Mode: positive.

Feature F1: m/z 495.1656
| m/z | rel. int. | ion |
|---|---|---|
| 423.123 | 100 | C27H19O5+ (loss of H8O4) |
| 424.127 | 30 |  |
| 413.137 | 26 | C26H21O5+ (loss of CH6O4) |
| 395.128 | 18 | C26H19O4+ |
| 459.145 | 14 | C27H23O7+ (loss of 2 H2O) |
| 441.133 | 9 | C27H21O6+ (loss of 3 H2O) |
| 251.071 | 8 | C16H11O3+ |
| 381.112 | 6 | C25H17O4+ |
| 414.145 | 6 |  |
| 396.133 | 6 |  |
| 353.117 | 5 | C24H17O3+ |
| 371.132 | 5 | C24H19O4+ |
| 367.133 | 5 | C25H19O3+ |
| 460.147 | 5 |  |
Call: Best ion formula, uncertain: C27H27O9+. Observed at 3.9 min.

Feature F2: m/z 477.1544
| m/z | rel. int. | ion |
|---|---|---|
| 423.123 | 100 | C27H19O5+ (loss of 3 H2O) |
| 413.139 | 28 | C26H21O5+ (loss of CH2O2 + H2O) |
| 395.127 | 20 | C26H19O4+ (loss of CH6O4) |
| 424.120 | 15 |  |
| 152.060 | 11 |  |
| 396.127 | 10 |  |
| 123.045 | 10 |  |
| 441.133 | 9 | C27H21O6+ (loss of 2 H2O) |
| 405.111 | 9 | C27H17O4+ (loss of H8O4) |
| 425.134 | 9 |  |
| 194.119 | 9 |  |
| 414.142 | 8 |  |
| 459.147 | 8 | C27H23O7+ (loss of H2O) |
| 163.078 | 7 |  |
Call: C27H25O8+; most likely C27H24O8 as [M+H]+. No structure assigned. A better scan would help confirm this. Observed at 3.9 min.

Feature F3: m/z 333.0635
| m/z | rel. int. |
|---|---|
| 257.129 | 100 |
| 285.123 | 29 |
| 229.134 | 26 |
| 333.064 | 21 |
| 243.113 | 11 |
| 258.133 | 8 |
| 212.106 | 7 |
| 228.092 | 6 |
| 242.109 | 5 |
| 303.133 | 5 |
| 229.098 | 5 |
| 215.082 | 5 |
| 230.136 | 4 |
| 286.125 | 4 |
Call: Ion formula C12H14N4NaO4S+; adduct and structure open. Another ion of the same compound would help confirm this. Much of the strong signal is not assigned to this ion. Observed at 3.9 min.

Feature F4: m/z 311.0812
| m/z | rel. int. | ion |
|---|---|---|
| 156.077 | 100 | C6H10N3O2+ |
| 108.045 | 46 | C6H6NO+ |
| 156.012 | 35 | C6H6NO2S+ |
| 92.051 | 17 | C6H6N+ |
| 311.081 | 15 | precursor |
| 154.062 | 12 | C6H8N3O2+ |
| 245.104 | 11 | C12H13N4O2+ (loss of H2O2S) |
| 218.023 | 9 |  |
| 173.059 | 9 |  |
| 157.080 | 7 |  |
| 155.069 | 6 |  |
| 141.054 | 5 |  |
| 230.081 | 5 |  |
| 127.050 | 5 | C5H7N2O2+ |
Call: [M+H]+ of C12H14N4O4S, probably Sulfadimethoxine, COc1cc(NS(=O)(=O)c2ccc(N)cc2)nc(OC)n1. Likely class: Benzene and substituted derivatives. Observed at 3.9 min.
Ranked candidates for C12H14N4O4S [M+H]+: Sulfadimethoxine, COc1cc(NS(=O)(=O)c2ccc(N)cc2)nc(OC)n1 0.79 | sulphamoprine, COc1cc(OC)nc(NS(=O)(=O)c2ccc(N)cc2)n1 0.09 | Sulfadoxine, COc1ncnc(NS(=O)(=O)c2ccc(N)cc2)c1OC 0.05 | other 0.07

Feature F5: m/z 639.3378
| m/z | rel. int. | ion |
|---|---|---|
| 639.337 | 100 | precursor |
| 514.255 | 62 | C27H36N3O7+ |
| 345.184 | 52 |  |
| 470.265 | 52 |  |
| 333.063 | 35 |  |
| 471.265 | 20 |  |
| 344.174 | 15 | C16H26NO7+ |
| 515.252 | 15 |  |
| 385.188 | 12 |  |
| 346.187 | 10 |  |
| 367.208 | 9 |  |
| 369.232 | 9 |  |
| 305.150 | 8 |  |
| 321.149 | 6 |  |
Call: Best ion formula, uncertain: C34H47N4O8+. Observed at 4.0 min.

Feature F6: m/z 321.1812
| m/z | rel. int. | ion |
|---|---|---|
| 150.092 | 100 | C9H12NO+ |
| 136.076 | 77 | C8H10NO+ |
| 108.082 | 71 | C7H10N+ |
| 168.103 | 52 | C9H14NO2+ |
| 126.093 | 36 | C7H12NO+ |
| 178.087 | 31 | C10H12NO2+ |
| 196.097 | 19 | C10H14NO3+ |
| 83.087 | 18 | C6H11+ |
| 169.106 | 12 |  |
| 137.079 | 9 |  |
| 151.096 | 8 |  |
| 134.097 | 7 | C9H12N+ |
| 109.085 | 6 |  |
| 261.164 | 6 | C15H21N2O2+ (loss of C2H4O2) |
Call: C17H25N2O4+; most likely C17H24N2O4 as [M+H]+. No structure assigned. Observed at 4.0 min.

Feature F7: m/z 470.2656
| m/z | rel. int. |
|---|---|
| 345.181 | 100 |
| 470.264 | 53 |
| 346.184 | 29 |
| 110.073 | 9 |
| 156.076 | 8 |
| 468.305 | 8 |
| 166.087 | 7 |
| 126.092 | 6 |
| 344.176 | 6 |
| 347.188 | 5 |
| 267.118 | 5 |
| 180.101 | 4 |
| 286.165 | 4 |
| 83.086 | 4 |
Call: Candidate ion formulas, none certain: C26H36N3O5+ 0.16. Observed at 4.0 min.

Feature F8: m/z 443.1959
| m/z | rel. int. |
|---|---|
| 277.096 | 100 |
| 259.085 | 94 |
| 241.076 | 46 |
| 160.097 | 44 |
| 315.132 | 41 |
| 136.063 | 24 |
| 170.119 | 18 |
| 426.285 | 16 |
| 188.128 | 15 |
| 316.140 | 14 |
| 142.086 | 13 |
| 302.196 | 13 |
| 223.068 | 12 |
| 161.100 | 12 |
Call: No annotation. Observed at 4.0 min.

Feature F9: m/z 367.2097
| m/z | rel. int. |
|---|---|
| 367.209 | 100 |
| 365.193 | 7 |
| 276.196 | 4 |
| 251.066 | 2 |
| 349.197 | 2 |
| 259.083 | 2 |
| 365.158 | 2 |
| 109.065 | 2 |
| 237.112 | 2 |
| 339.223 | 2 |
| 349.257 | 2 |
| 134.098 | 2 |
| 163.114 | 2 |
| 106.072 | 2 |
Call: Best ion formula, uncertain: C18H32NaO6+. A better scan would help confirm this. Observed at 4.1 min.

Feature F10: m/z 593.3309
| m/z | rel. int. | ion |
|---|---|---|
| 344.173 | 100 |  |
| 593.333 | 49 | precursor |
| 343.167 | 46 |  |
| 470.265 | 42 | C26H36N3O5+ |
| 345.179 | 38 |  |
| 469.255 | 20 | C30H33N2O3+ |
| 468.249 | 18 | C26H34N3O5+ |
| 471.270 | 10 |  |
| 346.180 | 4 |  |
| 271.145 | 3 |  |
| 452.212 | 2 |  |
Call: C33H45N4O6+; most likely C33H44N4O6 as [M+H]+. No structure assigned. Likely class: Tetrapyrroles and derivatives. A better scan would help confirm this. Observed at 4.2 min.
Ranked candidates for C33H44N4O6 [M+H]+: CCC1=C(C)C(=O)NC1CC1=NC(=Cc2[nH]c(CC3NC(=O)C(CC)C3C)c(C)c2CCC(=O)O)C(CCC(=O)O)=C1C (in silico) 0.10 | CCC=C(C)C(Cc1[nH]c(C=C2N=C(CC3NC(=O)C(C)=C3CC)C(C)=C2CCC(=O)O)c(CCC(=O)O)c1C)NC=O 0.03 | other 0.87

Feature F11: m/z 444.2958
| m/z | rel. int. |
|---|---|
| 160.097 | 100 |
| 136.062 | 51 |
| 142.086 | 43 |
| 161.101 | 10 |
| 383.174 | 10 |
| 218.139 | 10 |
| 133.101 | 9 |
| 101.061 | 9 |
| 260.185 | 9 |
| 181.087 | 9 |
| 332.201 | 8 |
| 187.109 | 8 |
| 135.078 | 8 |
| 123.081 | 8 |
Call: Not annotated. Observed at 4.2 min.

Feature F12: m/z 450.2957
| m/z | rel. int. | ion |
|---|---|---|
| 450.297 | 100 | precursor |
| 404.293 | 40 | C23H38N3O3+ (loss of CH2O2) |
| 156.077 | 40 | C6H10N3O2+ |
| 110.071 | 29 | C5H8N3+ |
| 136.062 | 19 | C4H10NO4+ |
| 405.289 | 10 |  |
| 448.285 | 8 |  |
| 448.204 | 5 |  |
| 83.062 | 5 | C4H7N2+ |
| 147.114 | 5 | C6H15N2O2+ |
| 126.093 | 4 | C7H12NO+ |
| 406.313 | 4 | C23H40N3O3+ (loss of CO2) |
| 81.070 | 4 | C6H9+ |
| 105.075 | 4 |  |
Call: Best ion formula, uncertain: C24H40N3O5+. Likely class: Carboxylic acids and derivatives. Observed at 4.2 min.

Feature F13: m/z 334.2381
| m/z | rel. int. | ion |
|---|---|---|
| 334.238 | 100 | precursor |
| 272.203 | 10 | C18H26NO+ (loss of C2H6O2) |
| 190.124 | 6 | C12H16NO+ |
| 273.204 | 5 |  |
| 332.219 | 4 |  |
| 162.090 | 4 |  |
| 177.115 | 3 |  |
| 160.111 | 3 |  |
| 109.101 | 2 | C8H13+ |
| 149.013 | 2 |  |
| 191.128 | 2 |  |
| 316.227 | 2 | C20H30NO2+ (loss of H2O) |
| 109.066 | 2 | C7H9O+ |
| 204.137 | 2 |  |
Call: Best ion formula, uncertain: C20H32NO3+. Observed at 4.3 min.

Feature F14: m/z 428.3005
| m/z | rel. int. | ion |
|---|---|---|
| 144.103 | 100 | C7H14NO2+ |
| 100.076 | 79 | C5H10NO+ |
| 356.243 | 42 | C19H34NO5+ (loss of C4H8O) |
| 126.092 | 35 | C7H12NO+ |
| 312.252 | 34 |  |
| 171.150 | 24 |  |
| 118.087 | 22 | C5H12NO2+ |
| 145.107 | 17 |  |
| 428.299 | 16 | precursor |
| 383.174 | 14 |  |
| 123.043 | 14 |  |
| 202.145 | 14 | C10H20NO3+ |
| 242.176 | 14 | C13H24NO3+ |
| 116.071 | 12 | C5H10NO2+ |
Call: Best ion formula, uncertain: C23H42NO6+. Observed at 4.3 min.
Ranked candidates for C23H41NO6 [M+H]+: CCCCCCC(CCCCCC(C(=O)O)C(=O)O)COC(=O)C1CCN(C)CC1 0.14 | other 0.86

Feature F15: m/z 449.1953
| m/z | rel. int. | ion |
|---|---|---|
| 133.065 | 100 | C9H9O+ |
| 136.063 | 58 |  |
| 145.065 | 39 | C10H9O+ |
| 239.108 | 23 | C16H15O2+ |
| 171.082 | 20 | C12H11O+ |
| 265.121 | 18 |  |
| 107.051 | 18 | C7H7O+ |
| 175.076 | 13 | C11H11O2+ |
| 134.068 | 13 |  |
| 137.046 | 13 | C4H9O5+ |
| 161.061 | 13 | C10H9O2+ |
| 275.107 | 13 | C19H15O2+ |
| 446.279 | 12 |  |
| 293.115 | 11 |  |
Call: C27H29O6+; most likely C27H28O6 as [M+H]+. No structure assigned. A better scan would help confirm this. Observed at 4.4 min.

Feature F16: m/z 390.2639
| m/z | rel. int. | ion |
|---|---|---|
| 390.265 | 100 | precursor |
| 272.202 | 26 | C18H26NO+ |
| 290.212 | 23 | C18H28NO2+ |
| 291.216 | 6 |  |
| 273.207 | 6 |  |
| 244.211 | 3 |  |
| 101.060 | 3 | C5H9O2+ |
| 292.222 | 3 |  |
| 274.214 | 2 |  |
| 246.151 | 2 | C15H20NO2+ |
| 388.245 | 1 |  |
| 107.052 | 1 |  |
| 145.104 | 1 | C11H13+ |
| 121.064 | 1 | C8H9O+ |
Call: C23H36NO4+; most likely C23H35NO4 as [M+H]+. No structure assigned. Observed at 4.5 min.

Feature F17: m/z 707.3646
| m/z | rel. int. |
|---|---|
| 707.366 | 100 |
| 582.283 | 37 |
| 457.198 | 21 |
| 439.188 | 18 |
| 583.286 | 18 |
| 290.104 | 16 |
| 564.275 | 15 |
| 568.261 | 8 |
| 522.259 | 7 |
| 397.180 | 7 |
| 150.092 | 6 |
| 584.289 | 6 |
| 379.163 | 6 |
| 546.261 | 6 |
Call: Candidate ion formulas, none certain: C38H51N4O9+ 0.14. Observed at 4.9 min.

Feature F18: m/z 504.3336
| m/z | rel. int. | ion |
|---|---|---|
| 504.332 | 100 | precursor |
| 486.326 | 27 | C29H44NO5+ (loss of H2O) |
| 487.325 | 11 |  |
| 501.323 | 8 |  |
| 159.118 | 6 | C12H15+ |
| 105.070 | 6 | C8H9+ |
| 201.165 | 6 | C15H21+ |
| 285.112 | 6 |  |
| 107.088 | 6 |  |
| 205.160 | 6 | C14H21O+ |
| 250.178 | 5 |  |
| 187.144 | 5 |  |
| 501.289 | 5 |  |
| 211.095 | 5 |  |
Call: Best ion formula, uncertain: C29H46NO6+. Observed at 5.0 min.

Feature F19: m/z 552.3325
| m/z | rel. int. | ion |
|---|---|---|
| 552.333 | 100 | precursor |
| 534.322 | 33 | C33H44NO5+ (loss of H2O) |
| 535.328 | 14 |  |
| 516.308 | 5 |  |
| 386.272 | 3 | C24H36NO3+ |
| 404.288 | 3 |  |
| 121.104 | 3 |  |
| 123.041 | 2 |  |
| 295.156 | 2 | C16H23O5+ |
| 253.102 | 2 | C20H13+ |
| 323.171 | 2 |  |
| 536.342 | 2 |  |
| 550.391 | 2 |  |
| 131.084 | 2 |  |
Call: Best ion formula, uncertain: C33H46NO6+. Observed at 5.1 min.

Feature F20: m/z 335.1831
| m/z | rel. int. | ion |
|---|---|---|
| 335.184 | 100 | precursor |
| 123.079 | 6 | C6H12NaO+ |
| 161.134 | 6 | C12H17+ |
| 159.118 | 5 | C12H15+ |
| 333.188 | 5 |  |
| 95.049 | 5 | C6H7O+ |
| 180.075 | 5 |  |
| 280.070 | 5 |  |
Call: [M+Na]+ of C17H28O5; best candidate, uncertain: Arteether, CCOC1OC2OC3(C)CCC4C(C)CCC(C1C)C24OO3. Observed at 5.2 min.
Ranked candidates for C17H28O5 [M+Na]+: Arteether, CCOC1OC2OC3(C)CCC4C(C)CCC(C1C)C24OO3 0.64 | other 0.36

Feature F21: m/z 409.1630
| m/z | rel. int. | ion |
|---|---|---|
| 409.164 | 100 | precursor |
| 407.242 | 11 |  |
| 123.043 | 8 |  |
| 237.109 | 7 |  |
| 207.101 | 6 |  |
| 179.104 | 6 | C9H16NaO2+ |
| 223.113 | 6 | C16H15O+ |
| 157.021 | 6 |  |
| 347.237 | 5 |  |
| 351.188 | 4 |  |
| 349.186 | 4 |  |
| 133.102 | 4 | C10H13+ |
| 407.327 | 4 |  |
| 83.089 | 4 |  |
Call: Best ion formula, uncertain: C22H26NaO6+. A better scan would help confirm this. Observed at 5.3 min.

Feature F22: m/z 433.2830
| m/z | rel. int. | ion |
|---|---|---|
| 137.046 | 100 | C5H5N4O+ |
| 139.051 | 15 |  |
| 415.275 | 15 | C23H35N4O3+ (loss of H2O) |
| 136.061 | 9 | C4H10NO4+ |
| 95.086 | 7 | C7H11+ |
| 138.050 | 6 |  |
| 111.081 | 6 | C7H11O+ |
| 107.086 | 6 | C8H11+ |
| 416.275 | 6 |  |
| 279.228 | 5 | C13H31N2O4+ |
| 163.151 | 5 | C12H19+ |
| 109.104 | 5 |  |
| 185.137 | 5 |  |
| 367.170 | 4 |  |
Call: Best ion formula, uncertain: C23H37N4O4+. Observed at 5.4 min.

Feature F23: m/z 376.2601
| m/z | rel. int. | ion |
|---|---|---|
| 376.260 | 100 | precursor |
| 302.187 | 30 | C17H24N3O2+ (loss of C4H10O) |
| 292.203 | 25 | C16H26N3O2+ (loss of C5H8O) |
| 209.129 | 19 | C11H17N2O2+ |
| 293.188 | 13 | C16H25N2O3+ (loss of C5H9N) |
| 275.177 | 9 | C16H23N2O2+ |
| 218.130 | 8 | C12H16N3O+ |
| 303.191 | 6 |  |
| 208.145 | 4 | C11H18N3O+ |
| 358.249 | 3 | C21H32N3O2+ (loss of H2O) |
| 219.115 | 3 | C12H15N2O2+ |
| 210.131 | 3 |  |
| 294.192 | 3 |  |
| 125.071 | 2 | C6H9N2O+ |
Call: [M+H]+ of C21H33N3O3, probably CC(C)(C)C(=O)Nc1cc(NC(=O)C(C)(C)C)cc(NC(=O)C(C)(C)C)c1. Likely class: Benzene and substituted derivatives. Observed at 5.5 min.
Ranked candidates for C21H33N3O3 [M+H]+: CC(C)(C)C(=O)Nc1cc(NC(=O)C(C)(C)C)cc(NC(=O)C(C)(C)C)c1 0.71 | other 0.29

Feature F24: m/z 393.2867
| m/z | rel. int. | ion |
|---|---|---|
| 376.261 | 100 | C21H34N3O3+ (loss of NH3) |
| 377.264 | 23 |  |
| 302.187 | 16 |  |
| 292.204 | 15 | C16H26N3O2+ |
| 209.130 | 8 | C11H17N2O2+ |
| 293.189 | 6 | C16H25N2O3+ |
| 303.187 | 4 |  |
| 378.267 | 3 |  |
| 275.179 | 3 |  |
Call: [M+NH4]+ of C21H33N3O3; best candidate, uncertain: CC(C)(C)C(=O)Nc1cc(NC(=O)C(C)(C)C)cc(NC(=O)C(C)(C)C)c1. Likely class: Benzene and substituted derivatives. Observed at 5.5 min.
Ranked candidates for C21H33N3O3 [M+NH4]+: CC(C)(C)C(=O)Nc1cc(NC(=O)C(C)(C)C)cc(NC(=O)C(C)(C)C)c1 0.67 | N-[3,5-bis(2-methylbutanoylamino)phenyl]-2-methylbutanamide, CCC(C)C(=O)Nc1cc(NC(=O)C(C)CC)cc(NC(=O)C(C)CC)c1 0.05 | other 0.28

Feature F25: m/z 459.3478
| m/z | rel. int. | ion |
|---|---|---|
| 177.164 | 100 | C13H21+ |
| 175.149 | 37 | C13H19+ |
| 149.132 | 24 | C11H17+ |
| 161.133 | 22 | C12H17+ |
| 189.164 | 21 | C14H21+ |
| 147.118 | 19 | C11H15+ |
| 121.103 | 17 | C9H13+ |
| 123.041 | 15 |  |
| 201.163 | 15 | C15H21+ |
| 119.087 | 15 | C9H11+ |
| 109.101 | 15 | C8H13+ |
| 191.181 | 14 | C14H23+ |
| 178.171 | 14 |  |
| 159.117 | 14 | C12H15+ |
Call: C29H47O4+; most likely C29H46O4 as [M+H]+. No structure assigned. Likely class: Prenol lipids. A better scan would help confirm this. Observed at 5.6 min.

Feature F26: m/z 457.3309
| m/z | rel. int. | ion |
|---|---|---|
| 457.331 | 100 | precursor |
| 189.163 | 20 |  |
| 201.165 | 18 | C15H21+ |
| 163.149 | 18 | C12H19+ |
| 147.118 | 17 | C11H15+ |
| 149.135 | 16 | C11H17+ |
| 187.149 | 14 | C14H19+ |
| 121.102 | 13 | C9H13+ |
| 177.165 | 12 | C13H21+ |
| 119.087 | 12 | C9H11+ |
| 285.239 | 12 |  |
| 185.133 | 12 | C14H17+ |
| 283.223 | 11 |  |
| 105.072 | 11 |  |
Call: Ion formula C29H45O4+; adduct and structure open. Observed at 5.8 min.

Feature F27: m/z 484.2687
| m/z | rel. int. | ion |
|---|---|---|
| 299.259 | 100 | C18H35O3+ |
| 300.260 | 28 |  |
| 155.013 | 17 |  |
| 181.083 | 17 |  |
| 237.110 | 13 |  |
| 173.022 | 12 | C3H10O6P+ |
| 195.103 | 11 | C11H15O3+ |
| 197.078 | 10 |  |
| 312.252 | 10 | C18H34NO3+ |
| 179.068 | 10 |  |
| 482.333 | 9 |  |
| 223.098 | 9 | C12H15O4+ |
| 88.040 | 9 | C3H6NO2+ |
| 121.065 | 9 | C8H9O+ |
Call: A weak lead: LPS 15:0, C21H42NO9P, [M+H]+. Observed at 5.9 min.

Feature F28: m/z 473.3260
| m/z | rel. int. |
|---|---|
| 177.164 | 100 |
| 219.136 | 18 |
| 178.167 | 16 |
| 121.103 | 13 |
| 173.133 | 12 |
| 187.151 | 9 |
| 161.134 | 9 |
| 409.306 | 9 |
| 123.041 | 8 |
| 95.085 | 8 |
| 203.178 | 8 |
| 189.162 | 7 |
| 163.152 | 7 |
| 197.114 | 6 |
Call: Low-mass fragments fit 121.103 C9H13+. Observed at 6.1 min.

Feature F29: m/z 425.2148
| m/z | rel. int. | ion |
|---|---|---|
| 237.111 | 100 |  |
| 203.145 | 82 | C14H19O+ |
| 217.158 | 82 |  |
| 161.131 | 60 |  |
| 159.122 | 59 |  |
| 295.154 | 58 |  |
| 121.103 | 54 | C9H13+ |
| 423.335 | 48 |  |
| 405.218 | 48 |  |
| 317.181 | 44 |  |
| 179.067 | 43 |  |
| 409.310 | 43 |  |
| 133.099 | 43 |  |
| 137.059 | 43 |  |
Call: Best ion formula, uncertain: C20H34NaO8+. A better scan would help confirm this. Observed at 6.4 min.

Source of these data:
Sample origin: Rhinoceros unicornis
Acquired on: maXis
Study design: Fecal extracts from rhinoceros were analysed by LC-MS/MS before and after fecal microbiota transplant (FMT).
Method: maXis C18 UHPLC positive
Material: feces
Extract: methanol
Data set: SD Zoo - Rhino FMT - Maxis
